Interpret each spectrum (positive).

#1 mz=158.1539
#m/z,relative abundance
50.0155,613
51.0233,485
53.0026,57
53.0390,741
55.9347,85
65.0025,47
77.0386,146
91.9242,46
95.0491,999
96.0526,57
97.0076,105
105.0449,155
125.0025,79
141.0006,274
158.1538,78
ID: Ion formula probably C9H20NO+. The call may need more than this one scan. Retention time: 612 s.

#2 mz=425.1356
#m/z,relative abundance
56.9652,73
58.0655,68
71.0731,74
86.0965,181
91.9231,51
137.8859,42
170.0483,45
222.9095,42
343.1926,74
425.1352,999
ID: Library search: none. No confident formula. By mass alone: 86.0965 C5H12N+, 58.0655 C3H8N+. Retention time: 612 s.

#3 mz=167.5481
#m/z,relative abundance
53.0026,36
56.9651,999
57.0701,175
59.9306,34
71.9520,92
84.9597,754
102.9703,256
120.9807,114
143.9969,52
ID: Reads as inorganic or metal-containing ion. Retention time: 612 s.

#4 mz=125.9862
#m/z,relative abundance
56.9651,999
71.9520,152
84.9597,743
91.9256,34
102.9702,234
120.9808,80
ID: Reads as inorganic or metal-containing ion. Retention time: 613 s.

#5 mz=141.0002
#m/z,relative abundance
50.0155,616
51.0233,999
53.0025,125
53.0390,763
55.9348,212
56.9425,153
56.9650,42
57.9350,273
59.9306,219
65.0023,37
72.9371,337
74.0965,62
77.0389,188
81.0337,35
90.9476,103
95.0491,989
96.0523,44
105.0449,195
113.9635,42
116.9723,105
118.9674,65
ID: [M+H-H2O]+ of C6H6O3S, probably Benzenesulfonic acid, O=S(=O)(O)c1ccccc1. Retention time: 614 s.
Fragment ions: 50.0155 C4H2+•; 51.0233 C4H3+ (C2H2O2S lost); 53.0025 C3HO+ (C3H4OS lost); 53.0390 C4H5+ (C2O2S lost); 77.0389 C6H5+ phenyl
Ranked candidates for C6H6O3S [M+H-H2O]+: 78% Benzenesulfonic acid, O=S(=O)(O)c1ccccc1; 22% other

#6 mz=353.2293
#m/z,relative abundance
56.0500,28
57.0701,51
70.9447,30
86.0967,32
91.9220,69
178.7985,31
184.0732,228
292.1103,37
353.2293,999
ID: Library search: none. No confident formula. By mass alone: 86.0967 C5H12N+, 57.0701 C4H9+, 56.0500 C3H6N+. Retention time: 615 s.

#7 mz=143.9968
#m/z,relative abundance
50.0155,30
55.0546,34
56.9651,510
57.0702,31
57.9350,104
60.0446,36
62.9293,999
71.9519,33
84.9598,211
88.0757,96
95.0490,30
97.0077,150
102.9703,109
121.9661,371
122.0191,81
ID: Reads as inorganic or metal-containing ion. Retention time: 615 s.

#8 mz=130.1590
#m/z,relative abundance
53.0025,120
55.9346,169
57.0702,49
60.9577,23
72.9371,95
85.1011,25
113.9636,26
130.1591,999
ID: Ion formula probably C8H20N+. Retention time: 616 s.

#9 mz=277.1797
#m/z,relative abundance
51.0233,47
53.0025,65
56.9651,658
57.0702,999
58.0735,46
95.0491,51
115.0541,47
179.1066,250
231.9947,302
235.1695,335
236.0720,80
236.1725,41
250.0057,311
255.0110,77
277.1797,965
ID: C17H25O3+; most likely C17H24O3 as [M+H]+. No structure assigned. Retention time: 616 s.
Fragment ions: 51.0233 C4H3+; 53.0025 C3HO+; 57.0702 C4H9+; 95.0491 C6H7O+; 115.0541 C9H7+; 179.1066 C11H15O2+ (C6H10O lost); 235.1695 C15H23O2+ (C2H2O lost); 277.1797 C17H25O3+ (precursor)
Ranked candidates for C17H24O3 [M+H]+: 22% (2,6-ditert-butyl-4-formylphenyl) acetate, CC(=O)Oc1c(C(C)(C)C)cc(C=O)cc1C(C)(C)C; 7% 1-(3,5-ditert-butyl-4-hydroxyphenyl)propane-1,2-dione, CC(=O)C(=O)c1cc(C(C)(C)C)c(O)c(C(C)(C)C)c1; 3% 6,8-ditert-butyl-2-hydroxy-2,3-dihydrochromen-4-one, CC(C)(C)c1cc2c(c(C(C)(C)C)c1)OC(O)CC2=O; 3% (2,4-ditert-butyl-6-formylphenyl) acetate, CC(=O)Oc1c(C=O)cc(C(C)(C)C)cc1C(C)(C)C; 65% other

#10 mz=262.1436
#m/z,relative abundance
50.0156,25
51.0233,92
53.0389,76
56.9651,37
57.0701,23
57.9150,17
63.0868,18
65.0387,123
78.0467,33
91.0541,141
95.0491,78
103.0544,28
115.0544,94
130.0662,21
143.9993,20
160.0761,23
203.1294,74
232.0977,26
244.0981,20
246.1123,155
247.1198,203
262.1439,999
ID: C15H20NO3+; most likely C15H19NO3 as [M+H]+. No structure assigned. Retention time: 617 s.
Fragment ions: 50.0156 C4H2+•; 51.0233 C4H3+; 53.0389 C4H5+; 57.0701 C4H9+; 65.0387 C5H5+; 78.0467 C6H6+•; 91.0541 C7H7+; 95.0491 C6H7O+; 103.0544 C8H7+; 115.0544 C9H7+; 160.0761 C10H10NO+; 232.0977 C13H14NO3+ (C2H6 lost); 246.1123 C14H16NO3+ (CH4 lost); 247.1198 C14H17NO3+•; 262.1439 C15H20NO3+ (precursor)

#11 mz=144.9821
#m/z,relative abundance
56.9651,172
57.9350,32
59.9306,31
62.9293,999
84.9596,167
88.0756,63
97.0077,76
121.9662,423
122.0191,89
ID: Reads as inorganic or metal-containing ion. Retention time: 617 s.

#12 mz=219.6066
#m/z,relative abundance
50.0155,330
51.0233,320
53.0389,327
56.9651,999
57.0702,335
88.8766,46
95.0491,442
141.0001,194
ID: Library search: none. No confident formula. Retention time: 617 s.

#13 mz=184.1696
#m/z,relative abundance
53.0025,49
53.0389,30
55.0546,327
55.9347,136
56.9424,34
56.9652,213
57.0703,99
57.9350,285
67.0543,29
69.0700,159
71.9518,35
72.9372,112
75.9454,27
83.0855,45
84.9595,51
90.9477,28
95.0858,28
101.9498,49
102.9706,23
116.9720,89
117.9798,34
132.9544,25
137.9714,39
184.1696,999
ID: Ion formula probably C11H22NO+. Retention time: 618 s.

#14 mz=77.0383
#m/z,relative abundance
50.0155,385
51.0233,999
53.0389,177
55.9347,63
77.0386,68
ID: Ion formula probably C6H5+. May be an in-source fragment. Retention time: 618 s.
Fragment ions: 50.0155 C4H2+•; 51.0233 C4H3+ (C2H2 lost); 77.0386 C6H5+ (precursor)

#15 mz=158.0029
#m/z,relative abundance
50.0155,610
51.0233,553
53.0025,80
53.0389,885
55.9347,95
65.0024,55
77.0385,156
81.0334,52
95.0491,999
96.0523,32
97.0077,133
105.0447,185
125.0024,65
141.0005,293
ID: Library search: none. No confident formula. Retention time: 618 s.

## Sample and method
Source: Homo sapiens
MS platform: Q Exactive
Material: plasma
Clinical group: first episode psychosis
Data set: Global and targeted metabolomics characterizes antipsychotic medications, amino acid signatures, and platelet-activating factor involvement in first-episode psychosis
